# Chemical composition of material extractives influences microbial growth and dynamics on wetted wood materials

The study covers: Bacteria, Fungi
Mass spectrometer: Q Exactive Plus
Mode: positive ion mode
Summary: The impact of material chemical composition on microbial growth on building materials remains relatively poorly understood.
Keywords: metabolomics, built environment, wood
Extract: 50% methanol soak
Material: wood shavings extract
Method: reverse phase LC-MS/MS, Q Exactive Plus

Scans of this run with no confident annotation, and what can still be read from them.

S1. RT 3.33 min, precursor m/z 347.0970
MINOR (4 to 15%)	304.230	287.222	185.081 [C9H13O4+ loss of C5H6O6]	151.076 [C9H11O2+ loss of C5H8O8]	132.902	109.028 [C6H5O2+]	85.028 [C4H5O2+]
MAJOR (15 to 50%)	185.045 [C8H9O5+ loss of C6H10O5]	169.050 [C8H9O4+ loss of C6H10O6]	167.034 [C8H7O4+ loss of C6H12O6]	126.031 [C6H6O3+•]	125.060 [C7H9O2+]
DOMINANT (over 50%)	286.219	141.054 [C7H9O3+]	75.026
Call: The ion is C14H19O10+. Another ion of the same compound would help confirm this.

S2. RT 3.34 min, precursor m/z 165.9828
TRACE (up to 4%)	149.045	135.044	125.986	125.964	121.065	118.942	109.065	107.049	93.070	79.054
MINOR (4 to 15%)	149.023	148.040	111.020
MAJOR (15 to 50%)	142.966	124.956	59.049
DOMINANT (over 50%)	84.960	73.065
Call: Reads as inorganic or metal-containing ion.

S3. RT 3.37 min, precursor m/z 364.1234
MINOR (4 to 15%)	339.772	329.318	314.084	231.957	218.813	206.137	203.900	201.105	197.876	195.201	187.938	185.020	171.182	162.799	137.861	137.853	128.884	126.091	116.991	111.845	109.952	109.028 [C6H5O2+]	104.041	85.028 [C4H5O2+]
MAJOR (15 to 50%)	167.034 [C8H7O4+ loss of C6H15NO6]	126.031 [C6H6O3+•]
DOMINANT (over 50%)	185.044 [C8H9O5+ loss of C6H13NO5]	141.054 [C7H9O3+]
Call: C14H22NO10+; most likely C14H18O10 as [M+NH4]+. No structure assigned.
